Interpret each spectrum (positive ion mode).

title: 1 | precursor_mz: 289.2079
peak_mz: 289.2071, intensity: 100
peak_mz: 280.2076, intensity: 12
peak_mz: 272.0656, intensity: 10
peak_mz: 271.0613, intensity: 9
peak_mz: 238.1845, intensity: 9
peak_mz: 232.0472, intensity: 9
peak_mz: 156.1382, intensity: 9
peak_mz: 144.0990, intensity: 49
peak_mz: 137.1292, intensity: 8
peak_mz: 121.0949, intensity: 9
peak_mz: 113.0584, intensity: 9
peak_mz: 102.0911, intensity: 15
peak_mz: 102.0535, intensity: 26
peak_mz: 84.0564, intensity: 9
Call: By mass alone: 156.1382 C9H18NO+, 121.0949 C4H13N2O2+, 102.0535 C4H8NO2+. It comes off at 171 s.

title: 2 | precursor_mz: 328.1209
peak_mz: 328.1199, intensity: 39, annotation: precursor
peak_mz: 207.1019, intensity: 100
peak_mz: 189.0886, intensity: 51, annotation: C12H13O2+
peak_mz: 177.1108, intensity: 29, annotation: C8H17O4+
peak_mz: 166.0889, intensity: 31, annotation: C6H16NO2S+
peak_mz: 165.0899, intensity: 25, annotation: C10H13O2+
peak_mz: 165.0538, intensity: 28, annotation: C9H9O3+
peak_mz: 161.0947, intensity: 43, annotation: C11H13O+
peak_mz: 151.0190, intensity: 34, annotation: C8H7OS+
peak_mz: 147.0430, intensity: 20, annotation: C9H7O2+
peak_mz: 133.0841, intensity: 62, annotation: C6H13O3+
peak_mz: 122.0252, intensity: 36, annotation: C3H8NO2S+
peak_mz: 119.0475, intensity: 29, annotation: C8H7O+
peak_mz: 89.0584, intensity: 44, annotation: C4H9O2+
Call: Ion C15H22NO5S+, likely [M+H]+ of C15H21NO5S; structure open. Class: Carboxylic acids and derivatives. A better scan would help confirm this. Confidence 0.93. It comes off at 190 s.

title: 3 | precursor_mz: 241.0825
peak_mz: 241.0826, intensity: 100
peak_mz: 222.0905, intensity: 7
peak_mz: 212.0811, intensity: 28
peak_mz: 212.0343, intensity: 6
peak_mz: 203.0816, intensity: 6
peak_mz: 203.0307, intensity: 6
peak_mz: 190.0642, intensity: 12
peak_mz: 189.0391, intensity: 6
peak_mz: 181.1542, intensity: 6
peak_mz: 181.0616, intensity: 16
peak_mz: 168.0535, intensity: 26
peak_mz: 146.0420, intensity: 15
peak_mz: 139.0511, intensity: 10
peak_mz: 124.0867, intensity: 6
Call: Tentative composition C13H14NaO3+. Another ion of the same compound would help confirm this. It comes off at 170 s.

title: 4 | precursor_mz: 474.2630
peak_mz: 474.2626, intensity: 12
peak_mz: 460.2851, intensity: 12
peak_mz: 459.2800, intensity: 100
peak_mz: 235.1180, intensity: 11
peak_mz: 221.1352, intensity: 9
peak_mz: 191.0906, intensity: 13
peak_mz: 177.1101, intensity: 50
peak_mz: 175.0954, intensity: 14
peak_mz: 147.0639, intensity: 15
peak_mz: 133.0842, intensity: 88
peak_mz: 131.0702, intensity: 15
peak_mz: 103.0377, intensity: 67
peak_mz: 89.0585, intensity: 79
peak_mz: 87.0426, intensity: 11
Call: By mass alone: 103.0377 C4H7O3+, 89.0585 C4H9O2+, 87.0426 C4H7O2+. It comes off at 173 s.

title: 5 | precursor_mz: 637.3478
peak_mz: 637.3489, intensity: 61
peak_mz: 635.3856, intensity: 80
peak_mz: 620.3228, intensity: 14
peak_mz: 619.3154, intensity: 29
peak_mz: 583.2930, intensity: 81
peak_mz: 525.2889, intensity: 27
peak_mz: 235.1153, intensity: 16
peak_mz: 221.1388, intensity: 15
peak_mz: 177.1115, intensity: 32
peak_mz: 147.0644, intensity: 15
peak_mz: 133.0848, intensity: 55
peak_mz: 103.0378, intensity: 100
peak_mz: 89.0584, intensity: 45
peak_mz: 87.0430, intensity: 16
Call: Neutral losses: NH3 to 620.3228. By mass alone: 103.0378 C4H7O3+, 89.0584 C4H9O2+, 87.0430 C4H7O2+. It comes off at 190 s.

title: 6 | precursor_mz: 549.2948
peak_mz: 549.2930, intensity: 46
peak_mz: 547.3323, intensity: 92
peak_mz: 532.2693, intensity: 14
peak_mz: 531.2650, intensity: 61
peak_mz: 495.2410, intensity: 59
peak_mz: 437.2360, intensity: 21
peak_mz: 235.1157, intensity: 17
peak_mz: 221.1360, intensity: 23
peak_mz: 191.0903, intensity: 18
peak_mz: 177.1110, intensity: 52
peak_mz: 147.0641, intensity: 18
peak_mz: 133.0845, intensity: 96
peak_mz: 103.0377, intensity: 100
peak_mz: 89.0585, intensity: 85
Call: By mass alone: 103.0377 C4H7O3+, 89.0585 C4H9O2+. It comes off at 181 s.

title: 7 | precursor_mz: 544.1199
peak_mz: 544.1198, intensity: 91, annotation: precursor
peak_mz: 370.0876, intensity: 6
peak_mz: 369.0897, intensity: 14
peak_mz: 368.0863, intensity: 100
peak_mz: 335.1050, intensity: 4
peak_mz: 185.0489, intensity: 7
peak_mz: 184.0408, intensity: 28
peak_mz: 177.1100, intensity: 8
peak_mz: 152.0701, intensity: 26
peak_mz: 138.0536, intensity: 4
peak_mz: 133.0847, intensity: 16, annotation: C6H13O3+
peak_mz: 122.0596, intensity: 6
peak_mz: 92.0467, intensity: 3
peak_mz: 89.0576, intensity: 12
Call: [M+H]+ of C22H23F2N3O9S; a weak lead is COc1ccnc(CSc2nc3cc(OC(F)F)ccc3n2C2OC(C(=O)O)C(O)C(O)C2O)c1OC or something close to it. A better scan would help confirm this. Confidence 0.51. It comes off at 184 s.
Structure candidates for C22H23F2N3O9S [M+H]+, most likely first: COc1ccnc(CSc2nc3cc(OC(F)F)ccc3n2C2OC(C(=O)O)C(O)C(O)C2O)c1OC 25%; COc1ccnc(CSc2nc3ccc(OC(F)F)cc3n2C2OC(C(=O)O)C(O)C(O)C2O)c1OC (in silico) 4%; none of these 71%

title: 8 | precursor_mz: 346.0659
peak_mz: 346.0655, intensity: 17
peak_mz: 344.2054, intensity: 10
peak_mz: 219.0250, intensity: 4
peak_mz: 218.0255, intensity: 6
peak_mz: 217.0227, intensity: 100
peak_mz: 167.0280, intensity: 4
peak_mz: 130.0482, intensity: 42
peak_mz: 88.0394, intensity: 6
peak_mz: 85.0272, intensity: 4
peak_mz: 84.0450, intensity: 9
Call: Formula candidates: C15H12N3O7+ (92% of fragment height); C13H17NO8P+ (87% of fragment height). Under C15H12N3O7+: fragments: 88.0394 C3H6NO2+, 84.0450 C4H6NO+. Neutral losses: C5H7NO3 to 217.0227. It comes off at 186 s.

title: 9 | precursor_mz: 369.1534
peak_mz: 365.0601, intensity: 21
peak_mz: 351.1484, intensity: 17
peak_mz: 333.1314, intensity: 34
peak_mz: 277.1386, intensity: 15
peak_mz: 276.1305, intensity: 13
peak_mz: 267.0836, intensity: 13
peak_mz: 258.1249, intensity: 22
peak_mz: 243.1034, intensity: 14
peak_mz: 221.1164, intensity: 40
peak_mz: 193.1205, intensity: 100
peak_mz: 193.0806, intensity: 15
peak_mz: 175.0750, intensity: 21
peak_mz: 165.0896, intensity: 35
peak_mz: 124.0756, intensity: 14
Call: Neutral losses: 2 H2O to 333.1314, C6H8O6 to 193.1205. It comes off at 169 s.

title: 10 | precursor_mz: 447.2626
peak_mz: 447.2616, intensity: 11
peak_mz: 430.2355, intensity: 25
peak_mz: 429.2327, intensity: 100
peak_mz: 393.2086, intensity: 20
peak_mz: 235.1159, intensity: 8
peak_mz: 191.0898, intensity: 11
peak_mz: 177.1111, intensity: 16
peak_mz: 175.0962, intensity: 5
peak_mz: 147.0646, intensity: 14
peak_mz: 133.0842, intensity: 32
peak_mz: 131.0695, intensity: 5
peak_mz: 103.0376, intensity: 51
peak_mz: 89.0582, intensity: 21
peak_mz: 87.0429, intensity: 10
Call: By mass alone: 103.0376 C4H7O3+, 89.0582 C4H9O2+, 87.0429 C4H7O2+. It comes off at 167 s.

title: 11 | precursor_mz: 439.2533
peak_mz: 428.2587, intensity: 7
peak_mz: 283.1738, intensity: 9, annotation: C12H27O7+
peak_mz: 243.1500, intensity: 12
peak_mz: 221.1369, intensity: 19, annotation: C10H21O5+
peak_mz: 210.1149, intensity: 14
peak_mz: 199.1244, intensity: 14
peak_mz: 188.1026, intensity: 26
peak_mz: 177.1107, intensity: 38, annotation: C8H17O4+
peak_mz: 166.0906, intensity: 29
peak_mz: 155.0990, intensity: 11
peak_mz: 144.0754, intensity: 35
peak_mz: 134.0897, intensity: 7
peak_mz: 133.0841, intensity: 89, annotation: C6H13O3+
peak_mz: 89.0583, intensity: 100, annotation: C4H9O2+
Call: Tentative composition C20H39O10+. A better scan would help confirm this. Confidence 0.78. It comes off at 206 s.

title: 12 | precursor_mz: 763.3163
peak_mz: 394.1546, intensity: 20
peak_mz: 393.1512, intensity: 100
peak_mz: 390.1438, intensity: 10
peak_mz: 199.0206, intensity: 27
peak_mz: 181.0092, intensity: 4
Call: Ion C36H52NaO16+, likely [2M+Na]+ of C18H26O8; structure open. Another ion of the same compound would help confirm this. Confidence 0.77. It comes off at 202 s.

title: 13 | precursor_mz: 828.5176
peak_mz: 828.5170, intensity: 100, annotation: precursor
peak_mz: 812.4997, intensity: 6
peak_mz: 811.4917, intensity: 19
peak_mz: 296.0775, intensity: 6
peak_mz: 266.1246, intensity: 7
peak_mz: 265.1615, intensity: 3, annotation: C12H25O6+
peak_mz: 219.1242, intensity: 5
peak_mz: 177.1079, intensity: 8
peak_mz: 176.0999, intensity: 6
peak_mz: 175.0982, intensity: 6
peak_mz: 135.1011, intensity: 4, annotation: C6H15O3+
peak_mz: 133.0859, intensity: 23, annotation: C6H13O3+
peak_mz: 131.0733, intensity: 3
peak_mz: 89.0594, intensity: 34, annotation: C4H9O2+
Call: Tentative composition C36H78NO19+. Confidence 0.56. It comes off at 203 s.
Structure candidates for C36H74O19 [M+NH4]+, most likely first: OCCOCCOCCOCCOCCOCCOCCOCCOCCOCCOCCOCCOCCOCCOCCOCCOCCOCCO 43%; none of these 57%

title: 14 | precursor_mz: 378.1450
peak_mz: 378.1443, intensity: 100, annotation: precursor
peak_mz: 362.1451, intensity: 5
peak_mz: 361.1445, intensity: 22
peak_mz: 360.1319, intensity: 5, annotation: C18H19FN3O4+ (loss of H2O)
peak_mz: 318.1544, intensity: 4
peak_mz: 317.1528, intensity: 27
peak_mz: 316.1464, intensity: 8
peak_mz: 274.1070, intensity: 4
peak_mz: 273.1066, intensity: 3
peak_mz: 254.1050, intensity: 8, annotation: C15H13FN3+
peak_mz: 247.0863, intensity: 15
peak_mz: 246.0804, intensity: 7
peak_mz: 232.0765, intensity: 10, annotation: C13H11FNO2+
peak_mz: 231.0571, intensity: 4, annotation: C17H8F+
Call: [M+H]+ of C18H20FN3O5, probably Levofloxacin N-oxide, CC1COc2c(N3CC[N+](C)([O-])CC3)c(F)cc3c(=O)c(C(=O)O)cn1c23. Class: Quinolines and derivatives. Confidence 0.71. It comes off at 180 s.
Structure candidates for C18H20FN3O5 [M+H]+, most likely first: Levofloxacin N-oxide, CC1COc2c(N3CC[N+](C)([O-])CC3)c(F)cc3c(=O)c(C(=O)O)cn1c23 71%; CC1COc2c(N3CCN(C)CC3)c(F)cc3c2[N+]1([O-])C=C(C(=O)O)C3=O 5%; none of these 24%

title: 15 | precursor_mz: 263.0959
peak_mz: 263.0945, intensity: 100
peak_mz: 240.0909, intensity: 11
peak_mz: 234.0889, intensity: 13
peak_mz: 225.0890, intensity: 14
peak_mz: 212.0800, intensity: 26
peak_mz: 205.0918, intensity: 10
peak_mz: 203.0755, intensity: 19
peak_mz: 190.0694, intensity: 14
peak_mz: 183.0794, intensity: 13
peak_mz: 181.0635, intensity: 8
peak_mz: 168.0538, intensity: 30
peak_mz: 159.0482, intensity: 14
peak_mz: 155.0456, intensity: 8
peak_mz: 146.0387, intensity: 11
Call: Formula candidates: C12H15N4OS+ (60% of fragment height). Neutral losses: C2H4O2 to 203.0755. It comes off at 174 s.

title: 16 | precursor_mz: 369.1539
peak_mz: 369.1549, intensity: 44, annotation: precursor
peak_mz: 194.1236, intensity: 11
peak_mz: 193.1214, intensity: 100, annotation: C12H17O2+
peak_mz: 191.1061, intensity: 3
peak_mz: 175.0746, intensity: 4, annotation: C11H11O2+
peak_mz: 165.0896, intensity: 13, annotation: C10H13O2+
peak_mz: 159.0273, intensity: 15, annotation: C6H7O5+
peak_mz: 151.0740, intensity: 25, annotation: C9H11O2+
peak_mz: 141.0171, intensity: 28, annotation: C6H5O4+
peak_mz: 131.0320, intensity: 5, annotation: C5H7O4+
peak_mz: 123.0423, intensity: 7, annotation: C7H7O2+
peak_mz: 113.0226, intensity: 7, annotation: C5H5O3+
peak_mz: 103.0375, intensity: 5, annotation: C4H7O3+
peak_mz: 85.0270, intensity: 6, annotation: C4H5O2+
Call: Tentative composition C18H25O8+. Class: Organooxygen compounds. Confidence 0.85. It comes off at 196 s.

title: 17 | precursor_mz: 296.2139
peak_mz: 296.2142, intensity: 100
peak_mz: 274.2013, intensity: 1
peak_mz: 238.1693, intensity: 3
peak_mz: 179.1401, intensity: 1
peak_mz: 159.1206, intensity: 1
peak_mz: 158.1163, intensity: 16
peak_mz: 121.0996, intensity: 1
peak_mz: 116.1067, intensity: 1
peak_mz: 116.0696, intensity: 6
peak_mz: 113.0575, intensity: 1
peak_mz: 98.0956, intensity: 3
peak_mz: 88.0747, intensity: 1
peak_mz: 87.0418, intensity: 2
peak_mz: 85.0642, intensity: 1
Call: By mass alone: 98.0956 C6H12N+, 88.0747 C4H10NO+, 87.0418 C4H7O2+. It comes off at 168 s.

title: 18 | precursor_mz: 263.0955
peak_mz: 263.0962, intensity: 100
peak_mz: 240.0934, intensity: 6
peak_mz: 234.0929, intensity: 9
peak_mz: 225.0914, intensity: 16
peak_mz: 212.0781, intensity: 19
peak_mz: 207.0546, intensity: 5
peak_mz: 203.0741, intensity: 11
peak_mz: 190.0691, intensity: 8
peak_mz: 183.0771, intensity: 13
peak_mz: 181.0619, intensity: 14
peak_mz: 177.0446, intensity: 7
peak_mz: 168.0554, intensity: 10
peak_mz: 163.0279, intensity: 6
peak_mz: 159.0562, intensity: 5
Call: Neutral losses: C2H4O2 to 203.0741. It comes off at 175 s.

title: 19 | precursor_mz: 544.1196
peak_mz: 544.1182, intensity: 100, annotation: precursor
peak_mz: 369.0876, intensity: 14
peak_mz: 368.0866, intensity: 94
peak_mz: 309.1896, intensity: 10
peak_mz: 221.1349, intensity: 13
peak_mz: 185.0500, intensity: 11
peak_mz: 184.0396, intensity: 21
peak_mz: 177.1112, intensity: 48, annotation: C8H17O4+
peak_mz: 175.0949, intensity: 8
peak_mz: 152.0711, intensity: 27
peak_mz: 133.0846, intensity: 71, annotation: C6H13O3+
peak_mz: 122.0594, intensity: 12
peak_mz: 103.0373, intensity: 10, annotation: C4H7O3+
peak_mz: 89.0588, intensity: 79, annotation: C4H9O2+
Call: [M+H]+ of C22H23F2N3O9S; a weak lead is COc1ccnc(CSc2nc3cc(OC(F)F)ccc3n2C2OC(C(=O)O)C(O)C(O)C2O)c1OC or something close to it. Confidence 0.51. It comes off at 183 s.
Structure candidates for C22H23F2N3O9S [M+H]+, most likely first: COc1ccnc(CSc2nc3cc(OC(F)F)ccc3n2C2OC(C(=O)O)C(O)C(O)C2O)c1OC 35%; COc1ccnc(CSc2nc3ccc(OC(F)F)cc3n2C2OC(C(=O)O)C(O)C(O)C2O)c1OC (in silico) 5%; none of these 60%

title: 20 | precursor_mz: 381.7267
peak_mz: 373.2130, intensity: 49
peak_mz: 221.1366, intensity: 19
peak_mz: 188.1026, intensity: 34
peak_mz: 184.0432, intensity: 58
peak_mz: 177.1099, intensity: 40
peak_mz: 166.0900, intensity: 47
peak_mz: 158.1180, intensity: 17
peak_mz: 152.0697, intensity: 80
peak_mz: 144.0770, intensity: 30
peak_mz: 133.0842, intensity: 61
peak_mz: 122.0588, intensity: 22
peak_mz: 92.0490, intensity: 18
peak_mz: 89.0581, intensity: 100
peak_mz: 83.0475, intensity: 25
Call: By mass alone: 92.0490 C6H6N+, 89.0581 C4H9O2+. It comes off at 197 s.

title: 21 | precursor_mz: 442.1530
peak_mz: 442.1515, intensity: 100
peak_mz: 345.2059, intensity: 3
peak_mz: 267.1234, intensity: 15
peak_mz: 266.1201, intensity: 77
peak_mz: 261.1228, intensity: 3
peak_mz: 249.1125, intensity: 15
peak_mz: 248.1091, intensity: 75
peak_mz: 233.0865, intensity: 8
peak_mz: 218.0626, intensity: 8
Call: Neutral losses: C6H8O6 to 266.1201. It comes off at 199 s.

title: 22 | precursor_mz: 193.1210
peak_mz: 193.1203, intensity: 100, annotation: precursor
peak_mz: 167.9688, intensity: 6
peak_mz: 166.1038, intensity: 6
peak_mz: 165.0893, intensity: 53, annotation: C10H13O2+ (loss of C2H4)
peak_mz: 161.0766, intensity: 6
peak_mz: 151.0751, intensity: 7, annotation: C9H11O2+ (loss of C3H6)
peak_mz: 138.0941, intensity: 6
peak_mz: 137.0939, intensity: 20, annotation: C9H13O+ (loss of C3H4O)
peak_mz: 135.0589, intensity: 7
peak_mz: 133.0625, intensity: 7, annotation: C9H9O+ (loss of C3H8O)
peak_mz: 130.0276, intensity: 6
peak_mz: 123.0449, intensity: 33
peak_mz: 109.1001, intensity: 8, annotation: C8H13+ (loss of C4H4O2)
peak_mz: 89.0576, intensity: 6
Call: The ion is C12H17O2+. A better scan would help confirm this. Confidence 0.91. It comes off at 169 s.

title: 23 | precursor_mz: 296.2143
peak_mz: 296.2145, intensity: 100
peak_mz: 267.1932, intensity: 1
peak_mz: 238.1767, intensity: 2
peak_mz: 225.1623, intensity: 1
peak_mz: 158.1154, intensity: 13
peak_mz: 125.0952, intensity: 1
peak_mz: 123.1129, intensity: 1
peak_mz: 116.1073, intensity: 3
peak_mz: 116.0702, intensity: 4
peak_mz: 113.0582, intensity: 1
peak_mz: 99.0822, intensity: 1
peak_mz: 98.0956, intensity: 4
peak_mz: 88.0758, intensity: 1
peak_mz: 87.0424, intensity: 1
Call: By mass alone: 98.0956 C6H12N+, 88.0758 C4H10NO+, 87.0424 C4H7O2+. It comes off at 166 s.

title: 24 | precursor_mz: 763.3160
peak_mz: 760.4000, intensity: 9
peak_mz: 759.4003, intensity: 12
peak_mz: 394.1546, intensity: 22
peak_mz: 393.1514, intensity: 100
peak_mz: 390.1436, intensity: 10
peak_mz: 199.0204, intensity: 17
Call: Ion C36H52NaO16+, likely [2M+Na]+ of C18H26O8; structure open. Another ion of the same compound would help confirm this. Confidence 0.83. It comes off at 200 s.

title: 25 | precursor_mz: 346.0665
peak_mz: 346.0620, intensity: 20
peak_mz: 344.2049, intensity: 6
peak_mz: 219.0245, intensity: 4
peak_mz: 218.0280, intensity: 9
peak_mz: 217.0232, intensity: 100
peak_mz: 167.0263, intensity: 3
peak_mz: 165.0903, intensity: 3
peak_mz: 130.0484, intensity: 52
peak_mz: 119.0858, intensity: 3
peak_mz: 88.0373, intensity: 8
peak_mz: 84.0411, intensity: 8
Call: Neutral losses: C5H7NO3 to 217.0232. By mass alone: 88.0373 C3H6NO2+. It comes off at 188 s.

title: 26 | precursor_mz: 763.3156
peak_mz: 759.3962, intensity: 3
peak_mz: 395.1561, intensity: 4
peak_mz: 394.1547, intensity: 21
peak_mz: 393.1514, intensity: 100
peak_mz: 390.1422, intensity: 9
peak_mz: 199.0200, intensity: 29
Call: Ion C36H52NaO16+, likely [2M+Na]+ of C18H26O8; structure open. Another ion of the same compound would help confirm this. Confidence 0.86. It comes off at 201 s.

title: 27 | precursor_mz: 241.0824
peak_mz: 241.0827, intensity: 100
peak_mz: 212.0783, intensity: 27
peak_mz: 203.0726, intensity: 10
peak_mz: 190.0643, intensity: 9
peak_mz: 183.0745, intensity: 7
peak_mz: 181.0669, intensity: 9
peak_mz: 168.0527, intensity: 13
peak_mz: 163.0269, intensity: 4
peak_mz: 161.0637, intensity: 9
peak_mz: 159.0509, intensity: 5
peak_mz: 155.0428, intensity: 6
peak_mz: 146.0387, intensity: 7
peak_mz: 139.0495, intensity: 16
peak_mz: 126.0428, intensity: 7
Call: Tentative composition C13H14NaO3+. Another ion of the same compound would help confirm this. It comes off at 169 s.

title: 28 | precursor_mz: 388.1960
peak_mz: 293.0792, intensity: 18
peak_mz: 284.0701, intensity: 26
peak_mz: 223.0698, intensity: 15
peak_mz: 196.1414, intensity: 15
peak_mz: 195.1360, intensity: 100, annotation: C12H19O2+
peak_mz: 194.0643, intensity: 15, annotation: C6H12NO6+
peak_mz: 193.1252, intensity: 20
peak_mz: 175.1090, intensity: 23, annotation: C12H15O+
peak_mz: 159.0259, intensity: 13, annotation: C6H7O5+
peak_mz: 153.0895, intensity: 69, annotation: C9H13O2+
peak_mz: 151.0725, intensity: 14, annotation: C9H11O2+
peak_mz: 141.0167, intensity: 48, annotation: C6H5O4+
peak_mz: 137.0599, intensity: 11, annotation: C8H9O2+
peak_mz: 111.0433, intensity: 18, annotation: C6H7O2+
Call: Tentative composition C18H30NO8+. Confidence 0.57. It comes off at 185 s.
Structure candidates for C18H26O8 [M+NH4]+, most likely first: CC(C)c1cc(OC2OC(C(=O)O)C(O)C(O)C2O)cc(C(C)C)c1O 6%; CC(C)c1cc(O)cc(C(C)C)c1OC1OC(C(=O)O)C(O)C(O)C1O (in silico) 6%; none of these 88%

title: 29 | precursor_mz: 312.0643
peak_mz: 312.0623, intensity: 100, annotation: precursor
peak_mz: 294.0506, intensity: 10, annotation: C12H12N3O4S+ (loss of H2O)
peak_mz: 221.0827, intensity: 5
peak_mz: 207.1175, intensity: 5
peak_mz: 198.0210, intensity: 19, annotation: C8H8NO3S+
peak_mz: 162.0685, intensity: 8
peak_mz: 161.0831, intensity: 11
peak_mz: 160.0889, intensity: 7
peak_mz: 156.0066, intensity: 5
peak_mz: 150.0547, intensity: 9, annotation: C8H8NO2+
peak_mz: 146.0702, intensity: 9, annotation: C8H8N3+
peak_mz: 134.0605, intensity: 33, annotation: C8H8NO+
peak_mz: 123.0531, intensity: 6, annotation: C6H7N2O+
peak_mz: 89.0589, intensity: 5, annotation: C4H9O2+
Call: Tentatively N4-acetyl-5-hydroxysulfamethoxazole*, CC(=O)Nc1ccc(S(=O)(=O)Nc2cc(CO)on2)cc1 (C12H13N3O5S, [M+H]+). Class: Benzene and substituted derivatives. Confidence 0.67. It comes off at 166 s.
Structure candidates for C12H13N3O5S [M+H]+, most likely first: N4-acetyl-5-hydroxysulfamethoxazole*, CC(=O)Nc1ccc(S(=O)(=O)Nc2cc(CO)on2)cc1 67%; COc1cc(NS(=O)(=O)c2ccc(NC(C)=O)cc2)no1 (in silico) 3%; none of these 30%

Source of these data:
Source: Homo sapiens
MS platform: maXis
Study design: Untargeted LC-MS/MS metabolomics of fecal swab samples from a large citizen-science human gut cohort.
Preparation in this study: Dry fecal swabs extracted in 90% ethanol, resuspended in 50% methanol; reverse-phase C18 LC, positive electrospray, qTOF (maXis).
Clinical group: unhealthy (not otherwise specified)
Extract: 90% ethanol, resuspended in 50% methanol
Material: feces
Project: AmericanGut3K dataset
